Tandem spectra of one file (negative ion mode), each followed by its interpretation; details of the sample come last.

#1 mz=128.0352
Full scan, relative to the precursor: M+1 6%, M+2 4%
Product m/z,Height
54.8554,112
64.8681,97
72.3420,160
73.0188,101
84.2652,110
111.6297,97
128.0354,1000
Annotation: Ion formula C5H6NO3-; adduct and structure open. This scan alone may not settle the call. Retention 43.1 min. Energy setting: 37.

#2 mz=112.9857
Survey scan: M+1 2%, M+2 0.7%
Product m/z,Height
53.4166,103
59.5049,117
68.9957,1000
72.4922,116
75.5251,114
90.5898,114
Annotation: Ion C2F3O2-, likely [M-H]- of C2HF3O2; structure open. Class: Carboxylic acids and derivatives. This scan alone may not settle the call. Confidence 0.91. Retention 42.9 min. Energy setting: 37.
Ranked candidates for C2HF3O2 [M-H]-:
  Trifluoroacetic acid, O=C(O)C(F)(F)F (0.38)
  2,2-difluoro-2-hydroxyacetyl fluoride, O=C(F)C(O)(F)F (0.19)
  not listed (0.43)
Peak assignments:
  m/z 68.9957 CF3- loss of CO2

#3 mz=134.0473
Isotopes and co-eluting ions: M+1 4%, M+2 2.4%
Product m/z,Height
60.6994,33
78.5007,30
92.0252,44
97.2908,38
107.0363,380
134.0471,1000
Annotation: C5H5N5, seen as [M-H]-; assigned to Adenine, Nc1nc[nH]c2ncnc1-2. Confidence 0.94. Retention 43.1 min. Energy setting: 37.
Ranked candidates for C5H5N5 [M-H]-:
  Adenine, Nc1nc[nH]c2ncnc1-2 (0.94)
  not listed (0.06)
Peak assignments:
  m/z 92.0252 C4H2N3- loss of CH2N2
  m/z 107.0363 C4H3N4- loss of HCN
  m/z 134.0471 C5H4N5- precursor

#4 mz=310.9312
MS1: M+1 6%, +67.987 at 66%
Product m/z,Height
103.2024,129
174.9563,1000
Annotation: Reads as inorganic or metal-containing ion. This scan alone may not settle the call. Confidence 0.78. Retention 43.0 min. Energy setting: 37.

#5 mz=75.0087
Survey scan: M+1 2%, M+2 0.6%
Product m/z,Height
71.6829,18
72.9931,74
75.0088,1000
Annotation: Ion formula C2H3O3-; adduct and structure open. This scan alone may not settle the call. Retention 42.9 min. Energy setting: 37.

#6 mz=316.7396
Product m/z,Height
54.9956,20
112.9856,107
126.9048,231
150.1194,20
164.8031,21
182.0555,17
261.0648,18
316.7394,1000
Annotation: Reads as inorganic or metal-containing ion. Confidence 0.65. Retention 43.1 min. Energy setting: 37.

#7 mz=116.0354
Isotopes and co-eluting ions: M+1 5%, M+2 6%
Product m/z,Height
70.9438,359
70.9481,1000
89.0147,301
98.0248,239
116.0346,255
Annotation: Ion formula probably C4H6NO3-. Much of the strong signal is not assigned to this ion. Retention 43.1 min. Energy setting: 37.

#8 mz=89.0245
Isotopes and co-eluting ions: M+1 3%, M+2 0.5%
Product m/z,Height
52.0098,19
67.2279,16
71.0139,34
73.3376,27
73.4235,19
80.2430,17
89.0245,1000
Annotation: Ion formula probably C3H5O3-. Retention 42.9 min. Energy setting: 37.

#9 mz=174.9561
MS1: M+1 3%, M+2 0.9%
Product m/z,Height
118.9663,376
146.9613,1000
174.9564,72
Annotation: Reads as inorganic or metal-containing ion. Confidence 0.80. Retention 43.0 min. Energy setting: 37.

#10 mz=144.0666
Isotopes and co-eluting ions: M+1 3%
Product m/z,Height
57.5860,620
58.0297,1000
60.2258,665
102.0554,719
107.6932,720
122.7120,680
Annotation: [M-H]- of C6H11NO3; best candidate, uncertain: 4-acetamidobutanoate, CC(=O)NCCCC(=O)O. Retention 42.7 min. Energy setting: 37.

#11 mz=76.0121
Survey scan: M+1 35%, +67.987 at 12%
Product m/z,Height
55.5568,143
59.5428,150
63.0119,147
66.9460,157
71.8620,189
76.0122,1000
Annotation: Ion formula C2H3O3-; adduct and structure open. What was isolated is the M+1 isotope of that ion. Retention 42.8 min. Energy setting: 37.

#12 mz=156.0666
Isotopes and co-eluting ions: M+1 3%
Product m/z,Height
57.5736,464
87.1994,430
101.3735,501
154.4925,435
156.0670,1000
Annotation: Ion formula probably C7H10NO3-. This ion alone may not settle the call. Much of the strong signal is not assigned to this ion. Retention 42.7 min. Energy setting: 37.

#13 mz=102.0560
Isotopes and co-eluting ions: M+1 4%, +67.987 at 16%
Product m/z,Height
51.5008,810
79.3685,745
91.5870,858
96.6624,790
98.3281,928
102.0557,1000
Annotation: Ion formula probably C4H8NO2-. May be an in-source fragment. Much of the strong signal is not assigned to this ion. Retention 43.1 min. Energy setting: 37.

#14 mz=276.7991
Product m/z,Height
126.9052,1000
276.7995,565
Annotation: Reads as inorganic or metal-containing ion. Confidence 0.65. Retention 42.8 min. Energy setting: 37.

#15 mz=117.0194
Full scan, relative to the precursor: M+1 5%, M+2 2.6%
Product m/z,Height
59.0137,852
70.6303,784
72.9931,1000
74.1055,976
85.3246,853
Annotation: Ion C4H5O4-, likely [M-H]- of C4H6O4; structure open. Much of the strong signal is not assigned to this ion. Retention 42.9 min. Energy setting: 37.

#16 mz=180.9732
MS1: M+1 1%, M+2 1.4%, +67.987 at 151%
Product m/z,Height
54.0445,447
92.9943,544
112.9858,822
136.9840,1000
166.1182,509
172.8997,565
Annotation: Reads as inorganic or metal-containing ion. Confidence 0.80. Retention 42.8 min. Energy setting: 37.

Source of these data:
Source: Mus musculus
Acquired on: Thermo Q Exactive Plus Orbitrap
Study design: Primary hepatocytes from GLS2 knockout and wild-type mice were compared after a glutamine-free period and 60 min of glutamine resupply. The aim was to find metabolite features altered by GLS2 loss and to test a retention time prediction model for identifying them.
Genotype: GLS2 knockout
Material: primary hepatocytes
Treatment: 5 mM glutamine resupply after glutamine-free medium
Time: 60 min after glutamine
Sample: chromatography: Other; HILICpak VT50 2D column (150 mm x 2.0 mm, 5 µm particle size, Shodex, Japan)
Title: GLS2KO vs WT mouse hepatocytes
Accession: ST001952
